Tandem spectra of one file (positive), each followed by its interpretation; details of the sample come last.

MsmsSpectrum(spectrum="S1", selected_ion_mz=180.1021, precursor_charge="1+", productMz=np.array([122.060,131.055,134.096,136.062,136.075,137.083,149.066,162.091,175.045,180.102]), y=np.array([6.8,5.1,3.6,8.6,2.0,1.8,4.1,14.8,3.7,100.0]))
C10H14NO2+; most likely C10H13NO2 as [M+H]+. No structure assigned. It comes off at 0.5 min.
Annotated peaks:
180.102: C10H14NO2+ precursor
162.091: C10H12NO+ (H2O lost)
137.083: C8H11NO+•
136.075: C8H10NO+ (C2H4O lost)
134.096: C9H12N+ (CH2O2 lost)
122.060: C7H8NO+ (C3H6O lost)
Chance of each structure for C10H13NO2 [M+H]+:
0.06 Maltoxazine, O=C1CCC2=C1N1CCCC1OC2
0.04 CC(O)=C1CC(=O)C2=C1CCCN2
0.90 none of these

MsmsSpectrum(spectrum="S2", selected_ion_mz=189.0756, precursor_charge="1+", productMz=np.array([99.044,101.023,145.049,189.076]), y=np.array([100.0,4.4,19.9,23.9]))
Best ion formula, uncertain: C8H13O5+. It comes off at 0.6 min.
Annotated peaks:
189.076: C8H13O5+ precursor
145.049: C6H9O4+ (C2H4O lost)
101.023: C4H5O3+ (C4H8O2 lost)
99.044: C5H7O2+ (C3H6O3 lost)
Chance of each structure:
0.30 1,4,7-trioxacycloundecane-8,11-dione, O=C1CCC(=O)OCCOCCO1 as [M+H]+
0.09 bis(2-hydroxyethyl) butanedioate, O=C(CCC(=O)OCCO)OCCO as [M+H-H2O]+
0.61 none of these

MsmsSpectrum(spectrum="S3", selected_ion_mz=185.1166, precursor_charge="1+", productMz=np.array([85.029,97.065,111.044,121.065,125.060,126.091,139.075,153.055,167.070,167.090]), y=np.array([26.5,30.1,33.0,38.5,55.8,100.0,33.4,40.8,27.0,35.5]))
Composition C10H17O3+; not identified further. A better scan would help confirm this. It comes off at 0.7 min.
Annotated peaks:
139.075: C8H11O2+ (C2H6O lost)
125.060: C7H9O2+ (C3H8O lost)
121.065: C8H9O+ (C2H8O2 lost)
111.044: C6H7O2+ (C4H10O lost)
97.065: C6H9O+ (C4H8O2 lost)
85.029: C4H5O2+

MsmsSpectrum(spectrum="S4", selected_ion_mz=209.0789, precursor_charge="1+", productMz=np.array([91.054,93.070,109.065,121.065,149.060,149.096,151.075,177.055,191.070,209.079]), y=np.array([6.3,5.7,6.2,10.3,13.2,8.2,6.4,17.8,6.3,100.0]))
Best ion formula, uncertain: C9H14NaO4+. Another ion of the same compound would help confirm this. It comes off at 0.7 min.
Annotated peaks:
209.079: C9H14NaO4+ precursor
151.075: C9H11O2+ (H3NaO2 lost)
149.060: C9H9O2+ (H5NaO2 lost)
121.065: C8H9O+ (CH5NaO3 lost)
109.065: C7H9O+
93.070: C7H9+
91.054: C7H7+

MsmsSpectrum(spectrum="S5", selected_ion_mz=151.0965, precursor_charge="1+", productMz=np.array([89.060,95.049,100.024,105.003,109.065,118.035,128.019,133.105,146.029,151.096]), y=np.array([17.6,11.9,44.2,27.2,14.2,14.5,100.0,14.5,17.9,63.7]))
Composition C6H15O4+; not identified further. A better scan would help confirm this. Much of the strong signal is not assigned to this ion. It comes off at 0.4 min.

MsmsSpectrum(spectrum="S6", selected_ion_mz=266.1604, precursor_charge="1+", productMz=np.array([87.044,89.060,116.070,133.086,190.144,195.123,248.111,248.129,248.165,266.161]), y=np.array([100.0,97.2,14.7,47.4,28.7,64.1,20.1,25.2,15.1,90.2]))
Best ion formula, uncertain: C11H24NO6+. A better scan would help confirm this. It comes off at 0.5 min.
Annotated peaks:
266.161: C11H24NO6+ precursor
195.123: C8H19O5+ (C3H5NO lost)
190.144: C9H20NO3+ (C2H4O3 lost)
133.086: C6H13O3+
116.070: C5H10NO2+
89.060: C4H9O2+
87.044: C4H7O2+

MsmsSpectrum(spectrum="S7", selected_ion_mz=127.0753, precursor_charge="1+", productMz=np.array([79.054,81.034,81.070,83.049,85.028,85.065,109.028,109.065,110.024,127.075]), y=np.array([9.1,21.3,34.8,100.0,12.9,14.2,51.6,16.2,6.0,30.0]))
C7H11O2+; most likely C7H10O2 as [M+H]+. No structure assigned. It comes off at 0.5 min.
Annotated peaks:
127.075: C7H11O2+ precursor
109.065: C7H9O+ (H2O lost)
85.065: C5H9O+ (C2H2O lost)
85.028: C4H5O2+ (C3H6 lost)
83.049: C5H7O+ (C2H4O lost)
81.070: C6H9+ (CH2O2 lost)
81.034: C5H5O+ (C2H6O lost)
79.054: C6H7+ (CH4O2 lost)
Chance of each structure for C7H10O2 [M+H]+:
0.09 2-oxohept-3-enal, CCCC=CC(=O)C=O
0.06 5-propylfuran-3-one, CCCC1=CC(=O)CO1
0.04 2-propylbut-2-enedial, CCCC(C=O)=CC=O
0.04 4-oxohept-2-enal, CCCC(=O)C=CC=O
0.77 none of these

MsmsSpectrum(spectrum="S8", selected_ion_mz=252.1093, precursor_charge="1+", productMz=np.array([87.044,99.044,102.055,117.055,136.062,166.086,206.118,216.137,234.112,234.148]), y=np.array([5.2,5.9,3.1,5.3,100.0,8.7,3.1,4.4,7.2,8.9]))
Tentatively Deoxyadenosine, Nc1ncnc2c1ncn2C1CC(O)C(CO)O1 (C10H13N5O3, [M+H]+). It comes off at 0.4 min.
Annotated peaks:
136.062: C5H6N5+
117.055: C5H9O3+
99.044: C5H7O2+
87.044: C4H7O2+
Chance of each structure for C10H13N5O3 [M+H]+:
0.54 Deoxyadenosine, Nc1ncnc2c1ncn2C1CC(O)C(CO)O1
0.05 5'-deoxyadenosine, CC1OC(n2cnc3c(N)ncnc32)C(O)C1O
0.41 none of these

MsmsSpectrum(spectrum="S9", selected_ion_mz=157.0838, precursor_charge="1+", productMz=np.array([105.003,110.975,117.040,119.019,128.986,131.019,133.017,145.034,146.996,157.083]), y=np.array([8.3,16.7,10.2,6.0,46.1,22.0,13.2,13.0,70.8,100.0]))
Unknown. It comes off at 0.4 min.

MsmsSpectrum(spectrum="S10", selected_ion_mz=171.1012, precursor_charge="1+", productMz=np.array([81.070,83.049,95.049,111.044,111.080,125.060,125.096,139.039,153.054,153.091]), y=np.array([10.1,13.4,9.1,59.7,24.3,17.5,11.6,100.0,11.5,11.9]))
C9H15O3+; most likely C9H14O3 as [M+H]+. No structure assigned. It comes off at 0.6 min.
Annotated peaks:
153.091: C9H13O2+ (H2O lost)
125.096: C8H13O+ (CH2O2 lost)
125.060: C7H9O2+ (C2H6O lost)
111.080: C7H11O+ (C2H4O2 lost)
111.044: C6H7O2+ (C3H8O lost)
95.049: C6H7O+ (C3H8O2 lost)
83.049: C5H7O+ (C4H8O2 lost)
81.070: C6H9+ (C3H6O3 lost)

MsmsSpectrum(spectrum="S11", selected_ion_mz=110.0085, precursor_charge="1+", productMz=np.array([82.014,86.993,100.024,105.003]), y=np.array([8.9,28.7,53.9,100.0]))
Probably not a sample metabolite as such: magnesium adduct ion, MgC3H4NO2+. It comes off at 0.3 min.

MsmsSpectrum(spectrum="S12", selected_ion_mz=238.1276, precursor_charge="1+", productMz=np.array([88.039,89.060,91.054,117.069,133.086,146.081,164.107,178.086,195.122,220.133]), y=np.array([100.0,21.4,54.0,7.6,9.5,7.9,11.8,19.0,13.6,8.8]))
[M+H]+ of C9H19NO6, probably 2-[2-[2-(2-hydroxyethoxy)ethoxy]ethoxy]ethyl carbamate, NC(=O)OCCOCCOCCOCCO. It comes off at 0.7 min.
Annotated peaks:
195.122: C8H19O5+ (HNCO lost)
146.081: C6H12NO3+ (C3H8O3 lost)
133.086: C6H13O3+ (piece *CCOCCOCCO)
91.054: C7H7+
89.060: C4H9O2+ (piece *CCOCCO)
88.039: C3H6NO2+
Chance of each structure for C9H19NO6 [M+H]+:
0.73 2-[2-[2-(2-hydroxyethoxy)ethoxy]ethoxy]ethyl carbamate, NC(=O)OCCOCCOCCOCCO
0.27 none of these

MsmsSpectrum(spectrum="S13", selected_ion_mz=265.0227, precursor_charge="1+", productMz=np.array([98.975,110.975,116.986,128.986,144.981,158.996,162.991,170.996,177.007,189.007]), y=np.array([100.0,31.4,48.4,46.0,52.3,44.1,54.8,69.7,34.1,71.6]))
Probably not a sample metabolite as such: calcium adduct ion, CaC7H13O8+. It comes off at 0.4 min.

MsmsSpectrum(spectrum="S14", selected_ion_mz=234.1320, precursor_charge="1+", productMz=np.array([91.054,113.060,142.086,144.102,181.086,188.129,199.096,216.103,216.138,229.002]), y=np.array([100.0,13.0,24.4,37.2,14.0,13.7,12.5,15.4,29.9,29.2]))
Small ions: 144.102 C7H14NO2+, 142.086 C7H12NO2+, 113.060 C6H9O2+, 91.054 C7H7+. It comes off at 0.7 min.

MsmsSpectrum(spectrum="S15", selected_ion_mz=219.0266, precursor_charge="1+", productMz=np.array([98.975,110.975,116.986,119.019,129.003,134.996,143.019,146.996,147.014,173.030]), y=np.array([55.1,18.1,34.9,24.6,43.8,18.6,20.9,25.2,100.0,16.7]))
Unknown. It comes off at 0.3 min.

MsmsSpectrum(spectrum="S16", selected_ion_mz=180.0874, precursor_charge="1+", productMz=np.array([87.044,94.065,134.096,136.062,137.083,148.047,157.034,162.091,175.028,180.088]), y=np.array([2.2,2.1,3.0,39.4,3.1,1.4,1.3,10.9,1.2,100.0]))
Best ion formula, uncertain: C7H10N5O+. It comes off at 0.4 min.
Annotated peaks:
180.088: C7H10N5O+ precursor
136.062: C5H6N5+ (C2H4O lost)
Chance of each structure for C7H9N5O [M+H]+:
0.29 2-(6-aminopurin-9-yl)ethanol, Nc1ncnc2c1ncn2CCO
0.11 2-(6-imino-7H-purin-1-yl)ethanol, N=c1c2[nH]cnc2ncn1CCO
0.60 none of these

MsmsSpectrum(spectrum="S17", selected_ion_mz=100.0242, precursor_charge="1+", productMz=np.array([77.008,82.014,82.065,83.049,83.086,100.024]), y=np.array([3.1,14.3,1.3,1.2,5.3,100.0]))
Precursor loses H2O to 82.014. It comes off at 0.5 min.

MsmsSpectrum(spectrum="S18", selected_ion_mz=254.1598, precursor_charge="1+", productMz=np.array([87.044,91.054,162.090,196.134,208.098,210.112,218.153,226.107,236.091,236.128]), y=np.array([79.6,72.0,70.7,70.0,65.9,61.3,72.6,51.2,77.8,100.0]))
Best ion formula, uncertain: C10H24NO6+. Another ion of the same compound would help confirm this. It comes off at 0.5 min.

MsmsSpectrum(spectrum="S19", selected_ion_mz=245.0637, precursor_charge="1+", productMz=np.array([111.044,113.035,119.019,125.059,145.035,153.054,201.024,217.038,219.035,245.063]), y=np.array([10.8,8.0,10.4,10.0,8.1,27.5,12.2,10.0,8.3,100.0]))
Small ions: 153.054 C8H9O3+, 125.059 C7H9O2+, 113.035 C4H5N2O2+, 111.044 C6H7O2+. It comes off at 0.4 min.

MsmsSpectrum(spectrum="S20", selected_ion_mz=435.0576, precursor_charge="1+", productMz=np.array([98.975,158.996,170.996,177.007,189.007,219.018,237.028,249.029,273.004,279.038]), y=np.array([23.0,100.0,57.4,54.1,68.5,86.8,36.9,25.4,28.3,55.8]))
Likely metal adduct ion. It comes off at 0.3 min.

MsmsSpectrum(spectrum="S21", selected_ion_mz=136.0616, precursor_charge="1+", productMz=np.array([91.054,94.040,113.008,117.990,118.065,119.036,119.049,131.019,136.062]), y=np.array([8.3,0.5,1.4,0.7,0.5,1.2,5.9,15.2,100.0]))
Composition C5H6N5+; not identified further. It comes off at 0.4 min.

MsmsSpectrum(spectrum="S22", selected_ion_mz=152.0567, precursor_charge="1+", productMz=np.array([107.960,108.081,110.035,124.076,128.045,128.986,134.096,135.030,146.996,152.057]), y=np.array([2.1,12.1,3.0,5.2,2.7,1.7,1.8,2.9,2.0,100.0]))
Composition C5H6N5O+; not identified further. It comes off at 0.4 min.

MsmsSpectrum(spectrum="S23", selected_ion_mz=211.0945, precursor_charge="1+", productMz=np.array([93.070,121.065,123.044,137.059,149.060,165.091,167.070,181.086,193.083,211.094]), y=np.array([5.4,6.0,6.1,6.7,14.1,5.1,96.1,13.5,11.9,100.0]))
Best ion formula, uncertain: C9H16NaO4+. A better scan would help confirm this. It comes off at 0.6 min.

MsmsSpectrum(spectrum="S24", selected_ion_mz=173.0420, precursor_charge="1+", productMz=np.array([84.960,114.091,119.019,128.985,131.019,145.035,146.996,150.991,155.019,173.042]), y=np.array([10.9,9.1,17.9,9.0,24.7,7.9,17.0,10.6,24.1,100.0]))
Not annotated. It comes off at 0.4 min.

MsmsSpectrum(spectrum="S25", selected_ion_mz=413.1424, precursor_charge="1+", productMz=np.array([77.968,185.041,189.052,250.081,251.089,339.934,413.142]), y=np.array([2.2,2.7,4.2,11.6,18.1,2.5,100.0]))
[M+Na]+ of C17H26O10; a weak lead is COc1cc(CC(O)CO)cc(OC)c1OC1OC(CO)C(O)C(O)C1O or something close to it. It comes off at 0.7 min.
Annotated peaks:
413.142: C17H26NaO10+ precursor
251.089: C11H16NaO5+
250.081: C11H15NaO5+•
189.052: C9H10NaO3+
185.041: C6H10NaO5+
Chance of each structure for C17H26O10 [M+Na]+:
0.62 COc1cc(CC(O)CO)cc(OC)c1OC1OC(CO)C(O)C(O)C1O
0.38 none of these

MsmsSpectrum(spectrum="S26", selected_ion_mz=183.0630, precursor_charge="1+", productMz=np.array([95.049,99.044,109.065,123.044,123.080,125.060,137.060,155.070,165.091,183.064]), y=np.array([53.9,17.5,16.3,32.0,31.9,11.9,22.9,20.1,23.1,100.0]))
Small ions: 155.070 C8H11O3+, 99.044 C5H7O2+. It comes off at 0.6 min.

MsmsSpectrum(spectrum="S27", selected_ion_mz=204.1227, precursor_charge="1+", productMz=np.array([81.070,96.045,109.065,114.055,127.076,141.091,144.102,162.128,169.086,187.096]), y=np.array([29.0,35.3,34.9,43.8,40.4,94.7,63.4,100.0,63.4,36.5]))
Composition C9H18NO4+; not identified further. It comes off at 0.7 min.
Annotated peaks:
187.096: C9H15O4+ (NH3 lost)
169.086: C9H13O3+ (H2O + NH3 lost)
144.102: C7H14NO2+ (C2H4O2 lost)
141.091: C8H13O2+ (CH5NO2 lost)
127.076: C7H11O2+ (C2H7NO2 lost)
114.055: C5H8NO2+ (C4H10O2 lost)
109.065: C7H9O+ (C2H9NO3 lost)
96.045: C5H6NO+
81.070: C6H9+

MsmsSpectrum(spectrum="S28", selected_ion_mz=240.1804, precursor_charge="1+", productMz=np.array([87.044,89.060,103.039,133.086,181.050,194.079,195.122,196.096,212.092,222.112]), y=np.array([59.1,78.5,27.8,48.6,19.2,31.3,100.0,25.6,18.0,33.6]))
Best ion formula, uncertain: C10H26NO5+. It comes off at 0.5 min.

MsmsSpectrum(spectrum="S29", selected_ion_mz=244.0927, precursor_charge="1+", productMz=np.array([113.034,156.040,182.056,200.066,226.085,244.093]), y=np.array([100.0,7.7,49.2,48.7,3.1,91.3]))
Best ion formula, uncertain: C9H14N3O5+. A better scan would help confirm this. It comes off at 0.5 min.
Annotated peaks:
244.093: C9H14N3O5+ precursor
200.066: C7H10N3O4+ (C2H4O lost)
182.056: C7H8N3O3+ (C2H6O2 lost)
156.040: C5H6N3O3+ (C4H8O2 lost)
113.034: C4H5N2O2+

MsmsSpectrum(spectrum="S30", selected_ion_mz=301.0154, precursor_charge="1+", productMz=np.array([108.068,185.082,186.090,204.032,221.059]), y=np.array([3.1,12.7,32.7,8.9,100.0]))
Precursor loses SO3 to 221.059. Tentative formulas, best first: C10H10ClN4O3S+, score 0.38. It comes off at 0.6 min.

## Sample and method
Study organism: Homo sapiens
Acquired on: Q Exactive
Study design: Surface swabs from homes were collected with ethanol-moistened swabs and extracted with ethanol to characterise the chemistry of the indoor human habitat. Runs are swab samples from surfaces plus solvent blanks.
Dataset: Homechem LCMS data
